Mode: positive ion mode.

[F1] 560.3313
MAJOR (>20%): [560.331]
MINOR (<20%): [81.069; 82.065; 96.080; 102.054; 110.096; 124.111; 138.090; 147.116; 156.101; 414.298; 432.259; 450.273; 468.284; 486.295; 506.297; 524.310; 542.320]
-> Neutral losses: H2O to 542.320, 2 H2O to 524.310. Tentative formulas, best first: C28H51NO8P+ (97% of fragment height); C33H47NNaO5+ (97% of fragment height). Top candidate: [M+H]+ of C28H50NO8P. Assuming C28H51NO8P+: peaks explained: 542.320 C28H49NO7P+, 524.310 C28H47NO6P+, 486.295 C25H45NO6P+, 468.284 C25H43NO5P+, 450.273 C25H41NO4P+, 414.298 C26H40NO3+, 156.101 C8H14NO2+, 147.116 C11H15+, 138.090 C8H12NO+, 124.111 C8H14N+, 110.096 C7H12N+, 102.054 C4H8NO2+, 96.080 C6H10N+, 82.065 C5H8N+, 81.069 C6H9+. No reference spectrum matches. RT 410 s.

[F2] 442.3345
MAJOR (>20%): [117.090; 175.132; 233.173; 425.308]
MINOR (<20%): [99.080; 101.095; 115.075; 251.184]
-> Likely PPG (7), CC(O)COC(C)COC(C)COC(C)COC(C)COC(C)COC(C)CO or a close isomer (C21H44O8, [M+NH4]+). Class: Organooxygen compounds. RT 415 s.
Ranked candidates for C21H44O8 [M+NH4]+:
  0.43 PPG (7), CC(O)COC(C)COC(C)COC(C)COC(C)COC(C)COC(C)CO
  0.10 OCCCOCCCOCCCOCCCOCCCOCCCOCCCO
  0.07 CC(O)COCC(C)OCC(C)OCC(C)OCC(C)OCC(C)OCC(C)O
  0.40 other
Annotated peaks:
  99.080 C6H11O+
  101.095 C6H13O+
  115.075 C6H11O2+
  117.090 C6H13O2+
  175.132 C9H19O3+
  233.173 C12H25O4+
  251.184 C12H27O5+
  425.308 C21H45O8+ (loss of NH3)

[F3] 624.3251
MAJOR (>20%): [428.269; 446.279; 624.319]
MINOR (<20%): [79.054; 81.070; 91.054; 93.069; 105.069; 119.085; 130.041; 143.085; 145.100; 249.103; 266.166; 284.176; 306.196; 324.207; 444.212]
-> Tentative formulas, best first: C32H51NO9P+ (100% of fragment height). Top candidate: [M+H]+ of C32H50NO9P. Assuming C32H51NO9P+: peaks explained: 446.279 C26H41NO3P+, 444.212 C21H35NO7P+, 145.100 C11H13+, 143.085 C11H11+, 119.085 C9H11+, 105.069 C8H9+, 93.069 C7H9+, 91.054 C7H7+, 81.070 C6H9+, 79.054 C6H7+. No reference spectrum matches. RT 436 s.

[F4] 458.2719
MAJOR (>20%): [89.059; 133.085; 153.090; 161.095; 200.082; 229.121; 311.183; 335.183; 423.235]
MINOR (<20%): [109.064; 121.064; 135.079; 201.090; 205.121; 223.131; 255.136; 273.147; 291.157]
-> C23H40NO8+; most likely C23H36O8 as [M+NH4]+. No structure assigned. RT 450 s.
Annotated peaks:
  89.059 C4H9O2+
  109.064 C7H9O+
  121.064 C8H9O+
  133.085 C6H13O3+
  135.079 C9H11O+
  153.090 C9H13O2+
  161.095 C11H13O+
  200.082 C13H12O2+•
  201.090 C13H13O2+
  205.121 C13H17O2+
  223.131 C13H19O3+
  229.121 C15H17O2+
  311.183 C17H27O5+
  423.235 C23H35O7+ (loss of H2O + NH3)

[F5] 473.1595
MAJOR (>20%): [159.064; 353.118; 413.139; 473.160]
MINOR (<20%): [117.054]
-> Tentatively CC(=O)OCC(COC(C)=O)OCC(COC(COC(C)=O)COC(C)=O)OC(C)=O or a related isomer (C19H30O12, [M+Na]+). RT 434 s.
Ranked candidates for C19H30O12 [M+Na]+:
  0.23 CC(=O)OCC(COC(C)=O)OCC(COC(COC(C)=O)COC(C)=O)OC(C)=O
  0.12 CC(=O)OCC(COCC(COC(C)=O)OC(COC(C)=O)COC(C)=O)OC(C)=O
  0.03 CC(=O)OCC(COCC(COCC(COC(C)=O)OC(C)=O)OC(C)=O)OC(C)=O (in silico)
  0.03 CC(=O)OCC(COCC(COC(C)=O)OC(C)=O)OCC(COC(C)=O)OC(C)=O (in silico)
  0.59 other
Annotated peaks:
  117.054 C5H9O3+
  159.064 C7H11O4+
  353.118 C15H22NaO8+
  413.139 C17H26NaO10+ (loss of C2H4O2)
  473.160 C19H30NaO12+ precursor

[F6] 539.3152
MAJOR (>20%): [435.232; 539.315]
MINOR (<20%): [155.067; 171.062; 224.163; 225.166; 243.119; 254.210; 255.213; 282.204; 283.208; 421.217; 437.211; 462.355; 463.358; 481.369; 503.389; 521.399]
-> Ion formula probably C27H48NaO9+. RT 433 s.

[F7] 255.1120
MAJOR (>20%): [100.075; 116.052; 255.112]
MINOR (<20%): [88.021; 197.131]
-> Tentatively diethylcarbamothioyl N,N-diethylcarbamate, CCN(CC)C(=O)OC(=S)N(CC)CC (C10H20N2O2S, [M+Na]+). RT 418 s.
Annotated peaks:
  88.021 C3H6NS+
  100.075 C5H10NO+
  116.052 C5H10NS+
  255.112 C10H20N2NaO2S+ precursor

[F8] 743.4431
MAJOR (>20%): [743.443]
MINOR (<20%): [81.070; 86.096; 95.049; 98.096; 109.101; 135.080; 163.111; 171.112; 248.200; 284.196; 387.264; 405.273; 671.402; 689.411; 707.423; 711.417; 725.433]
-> Ion formula probably C41H63N2O10+. RT 415 s.
Annotated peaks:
  81.070 C6H9+
  86.096 C5H12N+
  95.049 C6H7O+
  98.096 C6H12N+
  109.101 C8H13+
  135.080 C9H11O+
  163.111 C11H15O+
  171.112 C8H15N2O2+
  248.200 C16H26NO+
  405.273 C23H37N2O4+
  671.402 C41H55N2O6+ (loss of H8O4)
  689.411 C41H57N2O7+ (loss of 3 H2O)
  707.423 C41H59N2O8+ (loss of 2 H2O)
  711.417 C40H59N2O9+ (loss of CH4O)
  725.433 C41H61N2O9+ (loss of H2O)
  743.443 C41H63N2O10+ precursor

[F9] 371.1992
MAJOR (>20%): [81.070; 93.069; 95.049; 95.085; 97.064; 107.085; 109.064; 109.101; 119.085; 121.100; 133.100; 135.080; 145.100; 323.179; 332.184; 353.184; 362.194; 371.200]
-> Fragments with one fitting formula: 145.100 C11H13+, 135.080 C9H11O+, 133.100 C10H13+, 121.100 C9H13+, 119.085 C9H11+, 109.101 C8H13+, 109.064 C7H9O+, 107.085 C8H11+, 97.064 C6H9O+, 95.085 C7H11+, 95.049 C6H7O+, 93.069 C7H9+, 81.070 C6H9+. No formula scored well. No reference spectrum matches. RT 446 s.

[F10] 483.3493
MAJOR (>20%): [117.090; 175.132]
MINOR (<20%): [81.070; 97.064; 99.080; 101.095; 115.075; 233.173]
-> Likely PPG (8), CC(O)COC(C)COC(C)COC(C)COC(C)COC(C)COC(C)COC(C)CO or a close isomer (C24H50O9, [M+H]+). RT 449 s.
Ranked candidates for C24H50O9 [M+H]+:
  0.33 PPG (8), CC(O)COC(C)COC(C)COC(C)COC(C)COC(C)COC(C)COC(C)CO
  0.06 CC(O)COC(C)COC(C)COC(C)COCC(C)OCC(C)OCC(C)OCC(C)O
  0.61 other
Annotated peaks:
  81.070 C6H9+
  97.064 C6H9O+
  99.080 C6H11O+
  101.095 C6H13O+
  115.075 C6H11O2+
  117.090 C6H13O2+
  175.132 C9H19O3+
  233.173 C12H25O4+

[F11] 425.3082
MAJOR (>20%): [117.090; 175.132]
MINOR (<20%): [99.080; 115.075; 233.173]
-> Tentatively PPG (7), CC(O)COC(C)COC(C)COC(C)COC(C)COC(C)COC(C)CO (C21H44O8, [M+H]+). RT 405 s.
Ranked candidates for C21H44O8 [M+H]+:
  0.67 PPG (7), CC(O)COC(C)COC(C)COC(C)COC(C)COC(C)COC(C)CO
  0.07 CC(O)COCC(C)OCC(C)OCC(C)OCC(C)OCC(C)OCC(C)O
  0.06 OCCCOCCCOCCCOCCCOCCCOCCCOCCCO
  0.20 other
Annotated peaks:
  99.080 C6H11O+
  115.075 C6H11O2+
  117.090 C6H13O2+
  175.132 C9H19O3+
  233.173 C12H25O4+

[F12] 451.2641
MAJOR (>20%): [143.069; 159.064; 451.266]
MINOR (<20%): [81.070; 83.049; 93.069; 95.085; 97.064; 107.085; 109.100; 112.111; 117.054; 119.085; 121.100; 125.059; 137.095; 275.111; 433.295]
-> C23H40NaO7+; most likely C23H40O7 as [M+Na]+. No structure assigned. Another ion of the same compound would help confirm this. RT 432 s.
Annotated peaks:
  81.070 C6H9+
  83.049 C5H7O+
  93.069 C7H9+
  95.085 C7H11+
  97.064 C6H9O+
  107.085 C8H11+
  109.100 C8H13+
  117.054 C5H9O3+
  119.085 C9H11+
  121.100 C9H13+
  125.059 C7H9O2+
  137.095 C9H13O+
  143.069 C7H11O3+
  159.064 C7H11O4+
  275.111 C12H19O7+
  451.266 C23H40NaO7+ precursor

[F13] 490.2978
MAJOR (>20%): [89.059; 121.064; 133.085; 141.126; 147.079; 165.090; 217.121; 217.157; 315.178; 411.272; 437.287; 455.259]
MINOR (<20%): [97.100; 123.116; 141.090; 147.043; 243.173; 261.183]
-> C24H44NO9+; most likely C24H40O9 as [M+NH4]+. No structure assigned. RT 428 s.
Annotated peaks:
  89.059 C4H9O2+
  97.100 C7H13+
  121.064 C8H9O+
  123.116 C9H15+
  133.085 C6H13O3+
  141.090 C8H13O2+
  141.126 C9H17O+
  147.043 C9H7O2+
  147.079 C10H11O+
  165.090 C10H13O2+
  217.121 C14H17O2+
  217.157 C15H21O+
  243.173 C17H23O+
  261.183 C17H25O2+
  315.178 C16H27O6+
  411.272 C23H39O6+ (loss of CH5NO3)

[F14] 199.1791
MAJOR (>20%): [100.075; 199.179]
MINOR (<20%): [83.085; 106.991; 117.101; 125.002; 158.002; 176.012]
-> C11H23N2O+; most likely C11H22N2O as [M+H]+. No structure assigned. RT 431 s.
Annotated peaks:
  83.085 C6H11+
  100.075 C5H10NO+ (loss of C6H13N)
  117.101 C5H13N2O+ (loss of C6H10)
  199.179 C11H23N2O+ precursor

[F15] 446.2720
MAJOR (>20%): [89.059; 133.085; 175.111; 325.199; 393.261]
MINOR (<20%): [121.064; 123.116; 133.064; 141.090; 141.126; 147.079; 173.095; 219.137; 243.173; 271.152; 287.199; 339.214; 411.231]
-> C22H40NO8+; most likely C22H36O8 as [M+NH4]+. No structure assigned. RT 429 s.
Annotated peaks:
  89.059 C4H9O2+
  121.064 C8H9O+
  123.116 C9H15+
  133.064 C9H9O+
  133.085 C6H13O3+
  141.090 C8H13O2+
  141.126 C9H17O+
  147.079 C10H11O+
  173.095 C12H13O+
  175.111 C12H15O+
  219.137 C14H19O2+
  243.173 C17H23O+
  271.152 C14H23O5+
  287.199 C19H27O2+
  325.199 C18H29O5+
  339.214 C19H31O5+

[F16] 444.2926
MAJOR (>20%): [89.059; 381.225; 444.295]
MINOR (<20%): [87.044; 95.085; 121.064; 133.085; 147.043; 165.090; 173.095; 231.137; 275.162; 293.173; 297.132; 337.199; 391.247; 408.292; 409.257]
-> Ion formula probably C23H42NO7+. The call may need more than this one scan. RT 444 s.
Annotated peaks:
  87.044 C4H7O2+
  89.059 C4H9O2+
  95.085 C7H11+
  121.064 C8H9O+
  133.085 C6H13O3+
  147.043 C9H7O2+
  165.090 C10H13O2+
  173.095 C12H13O+
  231.137 C15H19O2+
  381.225 C21H33O6+ (loss of C2H9NO)
  444.295 C23H42NO7+ precursor

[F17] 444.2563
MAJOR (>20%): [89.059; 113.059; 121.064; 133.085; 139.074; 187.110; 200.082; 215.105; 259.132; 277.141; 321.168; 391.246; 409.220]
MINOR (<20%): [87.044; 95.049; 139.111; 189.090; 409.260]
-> Ion formula probably C22H38NO8+. RT 420 s.
Annotated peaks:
  87.044 C4H7O2+
  89.059 C4H9O2+
  95.049 C6H7O+
  113.059 C6H9O2+
  121.064 C8H9O+
  133.085 C6H13O3+
  139.074 C8H11O2+
  139.111 C9H15O+
  187.110 C13H15O+
  189.090 C12H13O2+
  200.082 C13H12O2+•
  215.105 C14H15O2+
  409.220 C22H33O7+ (loss of H2O + NH3)

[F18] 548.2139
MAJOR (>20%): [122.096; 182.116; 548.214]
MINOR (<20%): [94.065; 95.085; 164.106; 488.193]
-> Fragments with one fitting formula: 164.106 C10H14NO+, 122.096 C8H12N+, 95.085 C7H11+, 94.065 C6H8N+. Tentative formulas, best first: C24H40NO9P2+ (100% of fragment height); C20H38NO16+ (100% of fragment height). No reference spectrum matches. RT 412 s.

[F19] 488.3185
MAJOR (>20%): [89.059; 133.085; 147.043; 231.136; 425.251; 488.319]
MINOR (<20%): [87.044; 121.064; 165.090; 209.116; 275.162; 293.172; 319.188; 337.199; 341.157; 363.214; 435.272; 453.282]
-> C25H46NO8+; most likely C25H42O8 as [M+NH4]+. No structure assigned. This scan alone may not settle the call. RT 449 s.
Annotated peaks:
  87.044 C4H7O2+
  89.059 C4H9O2+
  121.064 C8H9O+
  133.085 C6H13O3+
  147.043 C9H7O2+
  165.090 C10H13O2+
  209.116 C12H17O3+
  231.136 C15H19O2+
  425.251 C23H37O7+ (loss of C2H9NO)
  435.272 C25H39O6+ (loss of 2 H2O + NH3)
  453.282 C25H41O7+ (loss of H2O + NH3)
  488.319 C25H46NO8+ precursor

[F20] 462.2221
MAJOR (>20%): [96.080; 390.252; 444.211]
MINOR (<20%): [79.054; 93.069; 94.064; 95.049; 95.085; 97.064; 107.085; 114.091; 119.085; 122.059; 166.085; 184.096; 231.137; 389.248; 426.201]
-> Neutral losses: H2O to 444.211, 2 H2O to 426.201. Fragments with one fitting formula: 114.091 C6H12NO+, 97.064 C6H9O+, 96.080 C6H10N+, 95.049 C6H7O+, 94.064 C6H8N+, 79.054 C6H7+. No formula scored well. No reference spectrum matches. RT 414 s.

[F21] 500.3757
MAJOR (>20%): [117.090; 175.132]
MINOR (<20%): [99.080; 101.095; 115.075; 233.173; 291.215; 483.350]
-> Likely PPG (8), CC(O)COC(C)COC(C)COC(C)COC(C)COC(C)COC(C)COC(C)CO (C24H50O9, [M+NH4]+). Class: Organooxygen compounds. RT 450 s.
Ranked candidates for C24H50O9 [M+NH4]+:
  0.77 PPG (8), CC(O)COC(C)COC(C)COC(C)COC(C)COC(C)COC(C)COC(C)CO
  0.05 OCCCOCCCOCCCOCCCOCCCOCCCOCCCOCCCO
  0.04 CC(O)COC(C)COC(C)COC(C)COCC(C)OCC(C)OCC(C)OCC(C)O
  0.14 other
Annotated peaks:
  99.080 C6H11O+
  101.095 C6H13O+
  115.075 C6H11O2+
  117.090 C6H13O2+
  175.132 C9H19O3+
  233.173 C12H25O4+
  483.350 C24H51O9+ (loss of NH3)

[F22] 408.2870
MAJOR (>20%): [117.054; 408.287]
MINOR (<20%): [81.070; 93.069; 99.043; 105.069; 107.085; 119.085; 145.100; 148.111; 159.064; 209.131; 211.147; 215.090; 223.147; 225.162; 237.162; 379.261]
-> Fragments with one fitting formula: 159.064 C7H11O4+, 148.111 C10H14N+, 145.100 C11H13+, 119.085 C9H11+, 117.054 C5H9O3+, 107.085 C8H11+, 105.069 C8H9+, 99.043 C5H7O2+, 93.069 C7H9+, 81.070 C6H9+. No formula scored well. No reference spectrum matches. RT 424 s.

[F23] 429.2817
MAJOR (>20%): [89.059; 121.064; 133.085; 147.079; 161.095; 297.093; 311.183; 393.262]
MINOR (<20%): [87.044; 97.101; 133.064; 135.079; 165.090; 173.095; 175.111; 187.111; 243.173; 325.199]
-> C23H41O7+; most likely C23H40O7 as [M+H]+. No structure assigned. RT 447 s.
Annotated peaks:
  87.044 C4H7O2+
  89.059 C4H9O2+
  97.101 C7H13+
  121.064 C8H9O+
  133.064 C9H9O+
  133.085 C6H13O3+
  135.079 C9H11O+
  147.079 C10H11O+
  161.095 C11H13O+
  165.090 C10H13O2+
  173.095 C12H13O+
  175.111 C12H15O+
  187.111 C13H15O+
  311.183 C17H27O5+
  325.199 C18H29O5+

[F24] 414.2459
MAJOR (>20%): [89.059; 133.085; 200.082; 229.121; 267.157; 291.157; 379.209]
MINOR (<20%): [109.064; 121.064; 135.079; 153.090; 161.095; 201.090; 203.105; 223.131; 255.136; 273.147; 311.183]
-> C21H36NO7+; most likely C21H32O7 as [M+NH4]+. No structure assigned. RT 444 s.
Annotated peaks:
  89.059 C4H9O2+
  109.064 C7H9O+
  121.064 C8H9O+
  133.085 C6H13O3+
  135.079 C9H11O+
  153.090 C9H13O2+
  161.095 C11H13O+
  200.082 C13H12O2+•
  201.090 C13H13O2+
  203.105 C13H15O2+
  223.131 C13H19O3+
  267.157 C15H23O4+
  311.183 C17H27O5+
  379.209 C21H31O6+ (loss of H2O + NH3)

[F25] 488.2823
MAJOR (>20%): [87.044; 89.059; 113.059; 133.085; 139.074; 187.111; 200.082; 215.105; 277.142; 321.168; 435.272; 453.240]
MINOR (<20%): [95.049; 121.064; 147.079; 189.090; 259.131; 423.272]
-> Fragments with one fitting formula: 133.085 C6H13O3+, 121.064 C8H9O+, 113.059 C6H9O2+, 95.049 C6H7O+, 89.059 C4H9O2+, 87.044 C4H7O2+. Commonly read as 133.085 (polyethylene glycol unit), 89.059 (polyethylene glycol unit), though other structures fit. No formula scored well. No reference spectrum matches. RT 425 s.

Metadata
Source given for the study: environmental samples
Instrument: Q Exactive
Preparation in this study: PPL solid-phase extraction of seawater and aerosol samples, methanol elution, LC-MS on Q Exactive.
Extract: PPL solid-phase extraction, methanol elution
Time: bloom 3
Study: IIN - MART2018 Sea Spray Aerosol
